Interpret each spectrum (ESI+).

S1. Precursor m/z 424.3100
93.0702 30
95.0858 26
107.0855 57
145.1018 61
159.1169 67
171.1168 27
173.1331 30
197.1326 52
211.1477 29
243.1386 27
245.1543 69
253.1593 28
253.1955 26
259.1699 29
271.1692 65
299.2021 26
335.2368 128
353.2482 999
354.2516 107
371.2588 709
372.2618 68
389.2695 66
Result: Fragments with one fitting formula: 159.1169 C12H15+, 145.1018 C11H13+, 107.0855 C8H11+. No confident formula. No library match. Retention time: 284 s.

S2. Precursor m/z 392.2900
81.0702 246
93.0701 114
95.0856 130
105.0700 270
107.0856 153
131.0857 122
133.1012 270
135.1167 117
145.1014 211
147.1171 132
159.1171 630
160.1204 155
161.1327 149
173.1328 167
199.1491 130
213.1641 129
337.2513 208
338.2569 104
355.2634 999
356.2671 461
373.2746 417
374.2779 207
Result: Ion C24H39O4+, likely [M+H]+ of C24H38O4; structure open. Likely class: Steroids and steroid derivatives. What was isolated is the M+1 isotope of that ion. Retention time: 284 s.

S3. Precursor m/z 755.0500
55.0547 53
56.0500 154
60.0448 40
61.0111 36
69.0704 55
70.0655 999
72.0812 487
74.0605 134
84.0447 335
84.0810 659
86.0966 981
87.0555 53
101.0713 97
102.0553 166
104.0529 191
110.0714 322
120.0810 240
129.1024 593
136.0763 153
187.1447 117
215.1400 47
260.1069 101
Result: Fragments with one fitting formula: 86.0966 C5H12N+, 84.0810 C5H10N+, 70.0655 C4H8N+. No confident formula. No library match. Retention time: 285 s.

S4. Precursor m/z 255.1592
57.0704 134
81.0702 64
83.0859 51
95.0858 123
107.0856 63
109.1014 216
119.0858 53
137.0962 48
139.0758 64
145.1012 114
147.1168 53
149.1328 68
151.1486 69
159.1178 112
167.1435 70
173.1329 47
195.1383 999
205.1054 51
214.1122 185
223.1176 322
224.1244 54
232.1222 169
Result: Neutral losses: C2H4O2 to 195.1383, C6H10O4 to 109.1014. Fragment formulas: 195.1383 C12H19O2+, 109.1014 C8H13+, 95.0858 C7H11+, 57.0704 C4H9+. Ion C14H23O4+, likely [M+H]+ of C14H22O4; structure open. Retention time: 285 s.

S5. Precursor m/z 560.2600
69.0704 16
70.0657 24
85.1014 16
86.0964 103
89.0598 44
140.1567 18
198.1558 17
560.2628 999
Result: Fragments with one fitting formula: 89.0598 C4H9O2+, 86.0964 C5H12N+, 70.0657 C4H8N+. Ranked ion formulas (unconfirmed): C28H38N3O9+ (score 0.09, explains 89%). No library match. Retention time: 286 s.

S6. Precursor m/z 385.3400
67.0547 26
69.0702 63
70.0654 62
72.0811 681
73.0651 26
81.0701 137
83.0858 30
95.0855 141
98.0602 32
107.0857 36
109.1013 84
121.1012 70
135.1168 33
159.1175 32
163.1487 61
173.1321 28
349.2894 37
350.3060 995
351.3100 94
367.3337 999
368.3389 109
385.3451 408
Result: Fragments with one fitting formula: 95.0855 C7H11+, 81.0701 C6H9+, 72.0811 C4H10N+. No confident formula. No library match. Retention time: 288 s.

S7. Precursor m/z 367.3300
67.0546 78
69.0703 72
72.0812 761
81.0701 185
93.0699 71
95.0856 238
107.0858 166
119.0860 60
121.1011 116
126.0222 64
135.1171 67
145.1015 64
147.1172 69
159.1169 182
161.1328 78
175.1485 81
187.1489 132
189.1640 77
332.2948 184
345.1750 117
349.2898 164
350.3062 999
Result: Fragments with one fitting formula: 95.0856 C7H11+, 81.0701 C6H9+, 72.0812 C4H10N+. No confident formula. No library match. Retention time: 289 s.

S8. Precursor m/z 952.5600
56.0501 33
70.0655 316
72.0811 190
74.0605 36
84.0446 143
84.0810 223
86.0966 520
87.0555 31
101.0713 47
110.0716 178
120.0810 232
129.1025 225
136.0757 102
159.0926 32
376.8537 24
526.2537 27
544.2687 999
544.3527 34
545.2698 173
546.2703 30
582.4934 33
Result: Fragments with one fitting formula: 120.0810 C8H10N+, 86.0966 C5H12N+, 70.0655 C4H8N+. No confident formula. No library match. Retention time: 289 s.

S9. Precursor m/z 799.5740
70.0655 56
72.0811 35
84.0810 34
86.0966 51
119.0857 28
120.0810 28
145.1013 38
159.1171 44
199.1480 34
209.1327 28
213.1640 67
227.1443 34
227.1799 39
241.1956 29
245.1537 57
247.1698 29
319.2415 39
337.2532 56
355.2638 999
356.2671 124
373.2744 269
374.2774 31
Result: Best ion formula, uncertain: C48H79O9+. Another ion of the same compound would help confirm this. Retention time: 289 s.

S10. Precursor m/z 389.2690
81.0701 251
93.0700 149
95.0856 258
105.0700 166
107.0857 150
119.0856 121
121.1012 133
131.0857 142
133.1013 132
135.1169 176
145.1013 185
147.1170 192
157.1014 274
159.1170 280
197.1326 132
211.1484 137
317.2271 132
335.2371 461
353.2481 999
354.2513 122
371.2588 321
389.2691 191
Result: Neutral losses: H2O to 371.2588, 2 H2O to 353.2481, 3 H2O to 335.2371. Peaks explained: 371.2588 C24H35O3+, 353.2481 C24H33O2+, 335.2371 C24H31O+. Likely CC(CCC(=O)O)C1CCC2C3C(O)C(O)C4CC(O)CCC4(C)C3CC(O)C12C or a close isomer (C24H40O6, [M+H-2H2O]+). Likely class: Steroids and steroid derivatives. Retention time: 290 s.
Possible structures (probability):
- 3beta,7alpha,12alpha-Trihydroxychol-5-en-24-oic Acid, CC(CCC(=O)O)C1CCC2C3C(O)C=C4CC(O)CCC4(C)C3CC(O)C12C as [M+H-H2O]+, p=0.11
- CC(CCC(=O)O)C1CCC2C3C(O)C(O)C4CC(O)CCC4(C)C3CC(O)C12C as [M+H-2H2O]+, p=0.05
- CC(CCC(=O)O)C1CCC2C3C(=O)C(O)C4CC(O)CCC4(C)C3CCC12C as [M+H-H2O]+, p=0.04
- other, p=0.80

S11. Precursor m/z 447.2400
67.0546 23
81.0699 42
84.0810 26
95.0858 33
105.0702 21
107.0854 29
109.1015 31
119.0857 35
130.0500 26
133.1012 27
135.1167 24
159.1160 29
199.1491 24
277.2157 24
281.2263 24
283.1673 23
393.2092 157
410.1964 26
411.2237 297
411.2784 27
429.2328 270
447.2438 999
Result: Neutral losses: 3 H2O to 393.2092. Fragments with one fitting formula: 119.0857 C9H11+, 95.0858 C7H11+, 81.0699 C6H9+. No confident formula. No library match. Retention time: 291 s.

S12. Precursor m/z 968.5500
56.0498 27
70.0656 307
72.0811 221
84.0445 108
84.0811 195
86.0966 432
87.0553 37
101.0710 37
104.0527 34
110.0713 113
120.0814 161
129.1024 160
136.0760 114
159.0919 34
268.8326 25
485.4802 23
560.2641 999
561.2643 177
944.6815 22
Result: Fragments with one fitting formula: 86.0966 C5H12N+, 72.0811 C4H10N+, 70.0656 C4H8N+. No confident formula. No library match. Retention time: 291 s.

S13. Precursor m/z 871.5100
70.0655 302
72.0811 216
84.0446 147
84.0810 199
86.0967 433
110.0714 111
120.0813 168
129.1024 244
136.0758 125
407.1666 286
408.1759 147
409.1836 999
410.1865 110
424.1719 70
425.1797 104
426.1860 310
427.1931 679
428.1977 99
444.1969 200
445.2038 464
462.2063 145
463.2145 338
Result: Fragments with one fitting formula: 86.0967 C5H12N+, 72.0811 C4H10N+, 70.0655 C4H8N+. No confident formula. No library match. Retention time: 291 s.

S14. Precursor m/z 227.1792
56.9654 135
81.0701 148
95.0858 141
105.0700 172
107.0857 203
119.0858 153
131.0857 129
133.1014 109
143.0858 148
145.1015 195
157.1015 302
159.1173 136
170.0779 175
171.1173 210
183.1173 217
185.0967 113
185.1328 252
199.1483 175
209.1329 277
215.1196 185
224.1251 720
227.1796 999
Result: Neutral losses: C2H4 to 199.1483, C3H6 to 185.1328, C4H8 to 171.1173, C5H8 to 159.1173. Fragment formulas: 185.1328 C14H17+, 183.1173 C14H15+, 157.1015 C12H13+. Best ion formula, uncertain: C17H23+. Retention time: 292 s.

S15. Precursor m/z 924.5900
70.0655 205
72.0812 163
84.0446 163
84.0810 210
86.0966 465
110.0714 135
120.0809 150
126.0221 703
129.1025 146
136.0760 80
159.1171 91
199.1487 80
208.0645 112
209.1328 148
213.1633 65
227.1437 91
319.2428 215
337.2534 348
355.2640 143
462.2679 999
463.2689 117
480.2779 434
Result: Fragments with one fitting formula: 86.0966 C5H12N+, 84.0810 C5H10N+, 70.0655 C4H8N+. No confident formula. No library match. Retention time: 294 s.

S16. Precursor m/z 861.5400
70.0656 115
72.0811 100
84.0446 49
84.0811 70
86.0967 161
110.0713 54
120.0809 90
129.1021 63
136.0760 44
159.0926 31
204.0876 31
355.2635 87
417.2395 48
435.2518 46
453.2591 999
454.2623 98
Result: Fragments with one fitting formula: 86.0967 C5H12N+, 72.0811 C4H10N+, 70.0656 C4H8N+. No confident formula. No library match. Retention time: 297 s.

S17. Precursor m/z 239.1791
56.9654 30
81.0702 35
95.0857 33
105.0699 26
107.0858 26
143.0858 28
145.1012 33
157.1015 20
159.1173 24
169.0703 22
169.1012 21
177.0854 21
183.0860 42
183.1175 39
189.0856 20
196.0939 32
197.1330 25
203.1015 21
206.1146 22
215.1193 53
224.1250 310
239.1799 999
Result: Neutral losses: C4H8 to 183.1175. Fragments with one fitting formula: 145.1012 C11H13+, 95.0857 C7H11+, 81.0702 C6H9+. No confident formula. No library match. Retention time: 297 s.

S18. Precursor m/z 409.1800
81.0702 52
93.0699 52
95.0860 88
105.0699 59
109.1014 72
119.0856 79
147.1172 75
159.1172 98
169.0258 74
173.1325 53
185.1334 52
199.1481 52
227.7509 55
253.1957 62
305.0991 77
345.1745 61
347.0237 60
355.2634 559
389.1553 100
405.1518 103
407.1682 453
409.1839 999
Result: Fragments with one fitting formula: 159.1172 C12H15+, 119.0856 C9H11+, 95.0860 C7H11+. No confident formula. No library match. Retention time: 302 s.

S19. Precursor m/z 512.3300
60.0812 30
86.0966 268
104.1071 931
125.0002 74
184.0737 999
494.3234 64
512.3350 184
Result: Fragments with one fitting formula: 104.1071 C5H14NO+, 86.0966 C5H12N+. No confident formula. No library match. Retention time: 303 s.

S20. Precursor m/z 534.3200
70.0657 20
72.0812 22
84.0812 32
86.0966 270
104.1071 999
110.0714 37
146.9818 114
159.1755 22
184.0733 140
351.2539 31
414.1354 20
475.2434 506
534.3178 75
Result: Assigned ions: 475.2434 C21H41NaO8P+, 146.9818 C2H5NaO4P+, 104.1071 C5H14NO+, 86.0966 C5H12N+. A weak lead: LPC 16:0;O, C24H50NO8P, [M+Na]+. Retention time: 303 s.

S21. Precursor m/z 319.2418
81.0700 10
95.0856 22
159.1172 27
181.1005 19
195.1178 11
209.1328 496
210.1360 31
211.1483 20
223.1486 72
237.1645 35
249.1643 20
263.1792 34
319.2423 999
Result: Assigned ions: 237.1645 C18H21+, 223.1486 C17H19+, 209.1328 C16H17+. Best ion formula, uncertain: C24H31+. Retention time: 304 s.

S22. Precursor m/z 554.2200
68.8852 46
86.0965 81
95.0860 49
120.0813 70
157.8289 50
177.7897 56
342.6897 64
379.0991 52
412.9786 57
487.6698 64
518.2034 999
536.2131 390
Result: Ranked ion formulas (unconfirmed): C30H38NO5P2+ (score 0.85, explains 65%). Under C30H38NO5P2+: peaks explained: 536.2131 C30H36NO4P2+, 518.2034 C30H34NO3P2+, 120.0813 C8H10N+, 86.0965 C5H12N+. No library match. Retention time: 308 s.

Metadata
Sample origin: Mus musculus
Instrument: Q Exactive
Extract: methanol-water (1:1)
Material: jejunum
Method: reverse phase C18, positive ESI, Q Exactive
Data set: ABX 3D Mouse Plates 1-16
Accession: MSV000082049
